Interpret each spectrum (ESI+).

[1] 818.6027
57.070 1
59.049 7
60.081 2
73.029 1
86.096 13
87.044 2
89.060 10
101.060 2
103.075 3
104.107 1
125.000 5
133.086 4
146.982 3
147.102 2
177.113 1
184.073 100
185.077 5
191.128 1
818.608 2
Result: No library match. Formula: undetermined. By mass alone: 89.060 C4H9O2+, 86.096 C5H12N+, 59.049 C3H7O+. tR 584 s.

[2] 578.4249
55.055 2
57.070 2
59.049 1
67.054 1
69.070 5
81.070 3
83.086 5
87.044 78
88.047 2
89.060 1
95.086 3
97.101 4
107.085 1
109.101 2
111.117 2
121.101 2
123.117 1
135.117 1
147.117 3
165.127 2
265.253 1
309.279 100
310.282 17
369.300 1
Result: Best ion formula, uncertain: C30H60NO9+. Confidence 0.56. tR 526 s.
Peak formulas, by exact mass: 309.279 C20H37O2+; 87.044 C4H7O2+; 83.086 C6H11+; 69.070 C5H9+
Structure candidates for C30H56O9 [M+NH4]+, most likely first: CCCCCCCCC=CCCCCCCCC(=O)OCCOCCOCCOCCOCCOCC(=O)O (in silico) 0.12; not listed 0.88

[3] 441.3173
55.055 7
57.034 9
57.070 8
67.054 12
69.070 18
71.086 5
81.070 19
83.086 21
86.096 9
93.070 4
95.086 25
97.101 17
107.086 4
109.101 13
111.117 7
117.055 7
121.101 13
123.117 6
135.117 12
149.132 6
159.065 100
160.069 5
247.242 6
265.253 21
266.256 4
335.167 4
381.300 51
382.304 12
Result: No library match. Formula: undetermined. By mass alone: 159.065 C7H11O4+, 149.132 C11H17+, 135.117 C10H15+, 123.117 C9H15+, 121.101 C9H13+, 117.055 C5H9O3+, 111.117 C8H15+, 109.101 C8H13+, 97.101 C7H13+, 95.086 C7H11+, 86.096 C5H12N+, 83.086 C6H11+, 81.070 C6H9+, 71.086 C5H11+, 69.070 C5H9+, 67.054 C5H7+, 57.070 C4H9+, 57.034 C3H5O+, 55.055 C4H7+. tR 567 s.

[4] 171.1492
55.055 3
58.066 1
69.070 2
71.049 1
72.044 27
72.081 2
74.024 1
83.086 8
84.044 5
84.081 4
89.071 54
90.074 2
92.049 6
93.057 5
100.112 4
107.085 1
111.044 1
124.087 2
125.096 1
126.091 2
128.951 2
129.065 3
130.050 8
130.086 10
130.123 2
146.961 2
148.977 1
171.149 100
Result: Tentatively 3-Cyclohexyl-1,1-dimethylurea, CN(C)C(=O)NC1CCCCC1 or a related isomer (C9H18N2O, [M+H]+). Confidence 0.53. tR 530 s.
Peak formulas, by exact mass: 171.149 C9H19N2O+ (precursor); 100.112 C6H14N+ (loss of C3H5NO); 92.049 C6H6N+ (loss of C3H13NO); 89.071 C3H9N2O+ (loss of C6H10); 84.081 C5H10N+ (loss of C4H9NO); 84.044 C4H6NO+ (loss of C5H13N); 83.086 C6H11+ (loss of C3H8N2O); 72.044 C3H6NO+ (loss of C6H13N); 69.070 C5H9+ (loss of C4H10N2O); 55.055 C4H7+ (loss of C5H12N2O)
Structure candidates for C9H18N2O [M+H]+, most likely first: 3-Cyclohexyl-1,1-dimethylurea, CN(C)C(=O)NC1CCCCC1 0.31; not listed 0.69

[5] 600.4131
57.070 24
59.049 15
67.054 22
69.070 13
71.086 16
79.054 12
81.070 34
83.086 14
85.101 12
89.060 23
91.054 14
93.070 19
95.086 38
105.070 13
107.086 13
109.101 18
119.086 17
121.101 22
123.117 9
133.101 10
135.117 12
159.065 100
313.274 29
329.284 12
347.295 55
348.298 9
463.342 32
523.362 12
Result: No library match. Tentative formulas, best first: C32H58NO9+ 0.15. By mass alone: 159.065 C7H11O4+, 135.117 C10H15+, 133.101 C10H13+, 123.117 C9H15+, 121.101 C9H13+, 119.086 C9H11+, 109.101 C8H13+, 107.086 C8H11+, 105.070 C8H9+, 95.086 C7H11+, 93.070 C7H9+, 91.054 C7H7+, 89.060 C4H9O2+, 85.101 C6H13+, 83.086 C6H11+, 81.070 C6H9+, 79.054 C6H7+, 71.086 C5H11+, 69.070 C5H9+, 67.054 C5H7+, 59.049 C3H7O+, 57.070 C4H9+. Possible markers: 89.060 (polyethylene glycol unit). tR 527 s.

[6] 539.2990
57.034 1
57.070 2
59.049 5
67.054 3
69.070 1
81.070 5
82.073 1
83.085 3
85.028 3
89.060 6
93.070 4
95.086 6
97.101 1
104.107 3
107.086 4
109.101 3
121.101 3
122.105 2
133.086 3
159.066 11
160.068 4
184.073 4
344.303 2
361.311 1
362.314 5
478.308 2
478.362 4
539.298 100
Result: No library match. Formula: undetermined. By mass alone: 133.086 C6H13O3+, 121.101 C9H13+, 109.101 C8H13+, 107.086 C8H11+, 104.107 C5H14NO+, 97.101 C7H13+, 95.086 C7H11+, 93.070 C7H9+, 89.060 C4H9O2+, 85.028 C4H5O2+, 83.085 C6H11+, 81.070 C6H9+, 69.070 C5H9+, 67.054 C5H7+, 59.049 C3H7O+, 57.070 C4H9+, 57.034 C3H5O+. Possible markers: 133.086 (polyethylene glycol unit), 104.107 (choline), 89.060 (polyethylene glycol unit). tR 540 s.

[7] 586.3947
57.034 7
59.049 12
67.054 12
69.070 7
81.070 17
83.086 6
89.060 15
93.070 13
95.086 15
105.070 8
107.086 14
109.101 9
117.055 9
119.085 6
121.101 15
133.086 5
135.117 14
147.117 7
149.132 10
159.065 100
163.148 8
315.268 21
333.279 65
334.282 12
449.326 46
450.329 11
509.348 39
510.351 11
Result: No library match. Tentative formulas, best first: C31H56NO9+ 0.68. If C31H56NO9+: fragment formulas: 509.348 C29H49O7+, 449.326 C27H45O5+, 333.279 C22H37O2+, 315.268 C22H35O+, 163.148 C12H19+, 159.065 C7H11O4+, 149.132 C11H17+, 147.117 C11H15+, 135.117 C10H15+, 121.101 C9H13+, 119.085 C9H11+, 117.055 C5H9O3+, 109.101 C8H13+, 107.086 C8H11+, 105.070 C8H9+, 95.086 C7H11+, 93.070 C7H9+, 83.086 C6H11+, 81.070 C6H9+, 69.070 C5H9+, 67.054 C5H7+, 59.049 C3H7O+, 57.034 C3H5O+. tR 524 s.

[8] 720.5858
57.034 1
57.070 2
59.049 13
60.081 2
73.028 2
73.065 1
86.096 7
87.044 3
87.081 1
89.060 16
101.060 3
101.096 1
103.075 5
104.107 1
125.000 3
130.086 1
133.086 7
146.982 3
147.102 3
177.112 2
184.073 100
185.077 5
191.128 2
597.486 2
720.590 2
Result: Likely the lipid PC O-32:0 (C40H82NO7P, [M+H]+). Confidence 0.87. tR 582 s.
Peak formulas, by exact mass: 720.590 C40H83NO7P+ (precursor); 184.073 C5H15NO4P+; 103.075 C5H11O2+; 86.096 C5H12N+; 59.049 C3H7O+

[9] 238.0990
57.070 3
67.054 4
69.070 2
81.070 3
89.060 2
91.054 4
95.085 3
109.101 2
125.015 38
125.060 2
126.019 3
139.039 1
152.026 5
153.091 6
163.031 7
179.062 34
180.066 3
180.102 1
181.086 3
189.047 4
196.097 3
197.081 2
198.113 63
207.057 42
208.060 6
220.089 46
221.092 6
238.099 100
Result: [M+H]+ of C13H16ClNO, probably Ketamine, CNC1(c2ccccc2Cl)CCCCC1=O. Likely class: Benzene and substituted derivatives. Confidence 0.83. tR 593 s.
Peak formulas, by exact mass: 238.099 C13H17ClNO+ (precursor); 220.089 C13H15ClN+ (loss of H2O); 207.057 C12H12ClO+ (loss of CH5N); 189.047 C12H10Cl+ (loss of CH7NO); 179.062 C11H12Cl+ (loss of C2H5NO); 163.031 C10H8Cl+ (loss of C3H9NO); 152.026 C8H7ClN+ (loss of C5H10O); 125.015 C7H6Cl+ chlorobenzyl; 95.085 C7H11+ (loss of C6H6ClNO); 91.054 C7H7+ (loss of C6H10ClNO); 81.070 C6H9+ (loss of C7H8ClNO); 67.054 C5H7+ (loss of C8H10ClNO); 57.070 C4H9+ (loss of C9H8ClNO)
Structure candidates for C13H16ClNO [M+H]+, most likely first: Ketamine, CNC1(c2ccccc2Cl)CCCCC1=O 0.83; 1-(2-Chloro-N-methylbenzimidoyl)cyclopentanol, CN=C(c1ccccc1Cl)C1(O)CCCC1 0.05; 1-(2-chlorophenyl)-2-methyliminocyclohexan-1-ol, CN=C1CCCCC1(O)c1ccccc1Cl 0.04; not listed 0.08

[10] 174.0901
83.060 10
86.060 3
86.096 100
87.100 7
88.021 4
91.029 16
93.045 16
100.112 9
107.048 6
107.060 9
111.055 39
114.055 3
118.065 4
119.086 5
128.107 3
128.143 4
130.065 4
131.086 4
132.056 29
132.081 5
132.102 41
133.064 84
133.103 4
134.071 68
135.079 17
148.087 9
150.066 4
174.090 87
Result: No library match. Formula: undetermined. By mass alone: 134.071 C7H8N3+, 132.081 C9H10N+, 132.056 C7H6N3+, 107.060 C6H7N2+, 100.112 C6H14N+, 86.096 C5H12N+. Possible markers: 86.096 (leucine or isoleucine immonium). tR 624 s.

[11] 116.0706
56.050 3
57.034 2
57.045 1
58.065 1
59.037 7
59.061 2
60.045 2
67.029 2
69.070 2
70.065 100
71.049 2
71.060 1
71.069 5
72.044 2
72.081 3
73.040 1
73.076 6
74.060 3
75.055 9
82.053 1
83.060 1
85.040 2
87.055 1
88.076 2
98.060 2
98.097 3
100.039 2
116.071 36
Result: [M+H]+ of C5H9NO2; best candidate, uncertain: Proline, O=C(O)C1CCCN1. Confidence 0.65. tR 619 s.
Peak formulas, by exact mass: 116.071 C5H10NO2+ (precursor); 70.065 C4H8N+ (loss of CH2O2)
Structure candidates for C5H9NO2 [M+H]+, most likely first: Proline, O=C(O)C1CCCN1 0.65; 2-(prop-1-enylamino)acetic acid, CC=CNCC(=O)O 0.05; not listed 0.30

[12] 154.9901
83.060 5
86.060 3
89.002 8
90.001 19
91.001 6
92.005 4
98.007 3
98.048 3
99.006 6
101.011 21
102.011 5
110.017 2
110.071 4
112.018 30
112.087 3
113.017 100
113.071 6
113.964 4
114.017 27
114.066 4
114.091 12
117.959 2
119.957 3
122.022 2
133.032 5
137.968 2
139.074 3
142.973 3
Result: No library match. Formula: undetermined. tR 584 s.

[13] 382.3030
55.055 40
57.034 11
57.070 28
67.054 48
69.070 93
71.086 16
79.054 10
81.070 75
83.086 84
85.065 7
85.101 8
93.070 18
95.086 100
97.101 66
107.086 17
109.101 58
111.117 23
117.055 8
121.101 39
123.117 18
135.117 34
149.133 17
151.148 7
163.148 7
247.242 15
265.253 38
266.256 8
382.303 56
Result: Best ion formula, uncertain: C23H41O4+. tR 542 s.

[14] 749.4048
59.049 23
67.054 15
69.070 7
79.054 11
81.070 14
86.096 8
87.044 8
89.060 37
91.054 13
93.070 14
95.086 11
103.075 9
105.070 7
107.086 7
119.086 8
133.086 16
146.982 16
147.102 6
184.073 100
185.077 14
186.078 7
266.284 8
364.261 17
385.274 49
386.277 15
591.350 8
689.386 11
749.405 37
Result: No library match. Formula: undetermined. Precursor loses C2H4O2 to 689.386. By mass alone: 147.102 C7H15O3+, 133.086 C6H13O3+, 119.086 C9H11+, 107.086 C8H11+, 105.070 C8H9+, 103.075 C5H11O2+, 95.086 C7H11+, 93.070 C7H9+, 91.054 C7H7+, 89.060 C4H9O2+, 87.044 C4H7O2+, 86.096 C5H12N+, 81.070 C6H9+, 79.054 C6H7+, 69.070 C5H9+, 67.054 C5H7+, 59.049 C3H7O+. Possible markers: 133.086 (polyethylene glycol unit), 89.060 (polyethylene glycol unit). tR 525 s.

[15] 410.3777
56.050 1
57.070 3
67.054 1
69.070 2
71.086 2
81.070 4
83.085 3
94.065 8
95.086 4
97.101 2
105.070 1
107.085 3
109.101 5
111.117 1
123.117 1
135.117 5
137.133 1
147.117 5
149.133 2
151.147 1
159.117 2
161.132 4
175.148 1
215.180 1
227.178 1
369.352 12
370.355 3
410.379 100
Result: Best ion formula, uncertain: C29H48N+. Confidence 0.62. tR 633 s.
Peak formulas, by exact mass: 410.379 C29H48N+ (precursor); 369.352 C27H45+ (loss of C2H3N); 215.180 C16H23+ (loss of C13H25N); 175.148 C13H19+; 161.132 C12H17+; 159.117 C12H15+; 151.147 C11H19+; 149.133 C11H17+; 147.117 C11H15+; 137.133 C10H17+; 135.117 C10H15+; 123.117 C9H15+; 111.117 C8H15+; 109.101 C8H13+; 107.085 C8H11+; 105.070 C8H9+; 97.101 C7H13+; 95.086 C7H11+; 94.065 C6H8N+; 83.085 C6H11+; 81.070 C6H9+; 71.086 C5H11+; 69.070 C5H9+; 67.054 C5H7+; 57.070 C4H9+; 56.050 C3H6N+

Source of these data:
Organism: Baboon
Instrument: Q Exactive
Study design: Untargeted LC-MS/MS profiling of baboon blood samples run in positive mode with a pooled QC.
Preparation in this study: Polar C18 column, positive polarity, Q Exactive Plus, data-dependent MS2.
Method: Polar C18, positive polarity, Q Exactive Plus, ddMS2
Material: blood
Dataset: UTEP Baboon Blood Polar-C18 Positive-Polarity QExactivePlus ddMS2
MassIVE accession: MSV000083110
